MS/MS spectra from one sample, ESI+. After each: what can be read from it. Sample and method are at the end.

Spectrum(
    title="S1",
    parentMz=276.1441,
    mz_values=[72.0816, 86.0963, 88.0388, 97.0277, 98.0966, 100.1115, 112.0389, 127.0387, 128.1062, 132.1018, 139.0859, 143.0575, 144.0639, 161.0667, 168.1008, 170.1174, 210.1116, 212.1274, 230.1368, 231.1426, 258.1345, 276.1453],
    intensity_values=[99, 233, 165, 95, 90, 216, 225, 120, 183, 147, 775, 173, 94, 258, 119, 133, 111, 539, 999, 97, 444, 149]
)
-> Ion formula C12H22NO6+; adduct and structure open. tR 0.4 min.

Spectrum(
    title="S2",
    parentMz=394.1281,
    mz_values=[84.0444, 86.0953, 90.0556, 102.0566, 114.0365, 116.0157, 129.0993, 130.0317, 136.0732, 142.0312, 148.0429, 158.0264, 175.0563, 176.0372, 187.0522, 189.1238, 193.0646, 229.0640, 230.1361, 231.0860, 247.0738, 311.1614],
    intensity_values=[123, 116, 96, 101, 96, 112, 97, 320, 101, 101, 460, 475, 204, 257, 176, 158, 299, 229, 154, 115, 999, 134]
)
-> Ion formula probably C14H24N3O8S+. Confidence 0.72. tR 0.4 min.
Structure candidates for C14H23N3O8S [M+H]+, most likely first: CC(O)C(=O)NC(CS)C(=O)NC(C)C(=O)NC(CCC(=O)O)C(=O)O (in silico): 8% | COC(=O)CNC(=O)C(CSC(=O)C(C)O)NC(=O)C(N)CCC(=O)O: 7% | CC(O)C(=O)NC(CS)C(=O)NC(CCC(=O)O)C(=O)NC(C)C(=O)O (in silico): 5% | other: 80%
Assigned peaks: 247.0738: C9H15N2O4S+ (loss of C5H9NO4) | 231.0860: C10H15O6+ (loss of C4H9N3O2S) | 229.0640: C9H13N2O3S+ (loss of C5H11NO5) | 187.0522: C7H11N2O2S+ | 176.0372: C6H10NO3S+ | 175.0563: C11H11S+ | 158.0264: C6H8NO2S+ | 148.0429: C5H10NO2S+ | 142.0312: C6H8NOS+ | 130.0317: C5H8NOS+ | 116.0157: C4H6NOS+ | 114.0365: C5H8NS+ | 90.0556: C3H8NO2+ | 86.0953: C5H12N+ | 84.0444: C4H6NO+

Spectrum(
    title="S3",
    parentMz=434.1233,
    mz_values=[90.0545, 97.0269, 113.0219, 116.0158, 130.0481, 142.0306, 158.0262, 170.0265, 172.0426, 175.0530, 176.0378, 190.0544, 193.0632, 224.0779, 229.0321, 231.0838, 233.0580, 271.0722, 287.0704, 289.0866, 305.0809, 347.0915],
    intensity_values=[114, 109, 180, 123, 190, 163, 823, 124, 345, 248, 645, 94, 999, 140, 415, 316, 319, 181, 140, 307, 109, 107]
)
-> Losses from the precursor: C5H7NO3 to 305.0809. Fragments with one fitting formula: 90.0545 C3H8NO2+. No formula scored well. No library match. tR 0.5 min.

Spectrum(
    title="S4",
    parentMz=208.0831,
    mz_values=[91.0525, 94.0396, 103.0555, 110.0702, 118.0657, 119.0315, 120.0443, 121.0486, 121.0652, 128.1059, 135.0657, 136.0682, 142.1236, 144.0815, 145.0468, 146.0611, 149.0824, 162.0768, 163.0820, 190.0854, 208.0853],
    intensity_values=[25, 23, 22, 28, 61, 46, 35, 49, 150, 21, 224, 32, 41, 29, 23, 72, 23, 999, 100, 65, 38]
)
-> Ion formula probably C8H10N5O2+. This ion alone may not settle the call. Confidence 0.65. tR 0.5 min.
Assigned peaks: 162.0768: C7H8N5+ (loss of CH2O2) | 135.0657: C6H7N4+ (loss of C2H3NO2)

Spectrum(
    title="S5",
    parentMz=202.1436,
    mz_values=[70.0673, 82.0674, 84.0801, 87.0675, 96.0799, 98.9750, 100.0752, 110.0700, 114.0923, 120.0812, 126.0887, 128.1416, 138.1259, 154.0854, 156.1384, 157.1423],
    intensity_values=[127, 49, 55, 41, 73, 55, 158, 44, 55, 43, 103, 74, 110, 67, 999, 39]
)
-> Ion formula probably C10H20NO3+. This spectrum alone may not be enough to confirm it. Confidence 0.78. tR 0.6 min.
Structure candidates for C10H19NO3 [M+H]+, most likely first: CC(=O)C(C)NC(CC(C)C)C(=O)O (in silico): 12% | 4-methyl-2-(2-oxobutylamino)pentanoic acid, CCC(=O)CNC(CC(C)C)C(=O)O: 5% | other: 83%
Assigned peaks: 156.1384: C9H18NO+ (loss of CH2O2) | 154.0854: C8H12NO2+ (loss of C2H8O) | 120.0812: C8H10N+ (loss of C2H10O3) | 100.0752: C5H10NO+ (loss of C5H10O2) | 96.0799: C6H10N+ (loss of C4H10O3) | 84.0801: C5H10N+ (loss of C5H10O3)

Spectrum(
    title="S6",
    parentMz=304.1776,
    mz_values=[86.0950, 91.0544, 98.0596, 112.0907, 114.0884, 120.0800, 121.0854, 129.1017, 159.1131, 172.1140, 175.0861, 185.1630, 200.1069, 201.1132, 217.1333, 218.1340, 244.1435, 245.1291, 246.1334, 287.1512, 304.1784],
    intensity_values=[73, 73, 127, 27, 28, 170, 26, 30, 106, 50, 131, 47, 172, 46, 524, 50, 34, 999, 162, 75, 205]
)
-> Ion formula C15H22N5O2+; adduct and structure open. Confidence 1.00. tR 0.9 min.
Assigned peaks: 304.1784: precursor | 217.1333: C13H17N2O+ (loss of C2H5N3O) | 200.1069: C13H14NO+ (loss of C2H8N4O) | 175.0861: C10H11N2O+ (loss of C5H11N3O) | 159.1131: C7H15N2O2+ (loss of C8H7N3) | 120.0800: C8H10N+ (loss of C7H12N4O2) | 98.0596: C5H8NO+ | 91.0544: C7H7+

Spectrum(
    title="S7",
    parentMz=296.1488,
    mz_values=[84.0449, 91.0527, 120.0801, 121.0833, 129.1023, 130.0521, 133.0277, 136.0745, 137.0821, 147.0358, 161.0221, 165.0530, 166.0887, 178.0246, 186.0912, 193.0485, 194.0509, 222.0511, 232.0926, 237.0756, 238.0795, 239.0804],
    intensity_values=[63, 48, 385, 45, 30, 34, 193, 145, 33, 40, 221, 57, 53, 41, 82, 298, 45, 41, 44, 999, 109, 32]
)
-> [M]+ of C15H22NO5; best candidate, uncertain: COc1cc(C=CC(=O)OCC[N+](C)(C)C)cc(O)c1O. Confidence 0.64. tR 1.5 min.
Structure candidates for C15H22NO5 [M]+, most likely first: COc1cc(C=CC(=O)OCC[N+](C)(C)C)cc(O)c1O: 64% | other: 36%
Assigned peaks: 237.0756: C12H13O5+ (loss of C3H9N) | 193.0485: C10H9O4+ (loss of C5H13NO) | 186.0912: C12H12NO+ (loss of C3H10O4) | 161.0221: C9H5O3+ (loss of C6H17NO2) | 136.0745: C8H10NO+ (loss of C7H12O4) | 133.0277: C8H5O2+ (loss of C7H17NO3) | 120.0801: C8H10N+ (loss of C7H12O5) | 84.0449: C4H6NO+

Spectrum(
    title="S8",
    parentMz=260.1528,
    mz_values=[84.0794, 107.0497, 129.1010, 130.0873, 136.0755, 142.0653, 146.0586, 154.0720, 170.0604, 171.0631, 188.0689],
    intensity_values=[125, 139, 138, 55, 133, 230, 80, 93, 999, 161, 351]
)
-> No formula scored well. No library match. tR 1.7 min.

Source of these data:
Source given for the study: food fermentation metagenome
MS platform: maXis
Preparation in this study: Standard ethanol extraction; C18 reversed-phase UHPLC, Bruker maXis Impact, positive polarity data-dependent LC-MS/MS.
Dose: 7 uL injection
Extract: ethanol
Method: maXis Impact, C18 RP-UHPLC, positive mode LC-MS/MS
Data set: GFOP - Food - Plate4 fermented
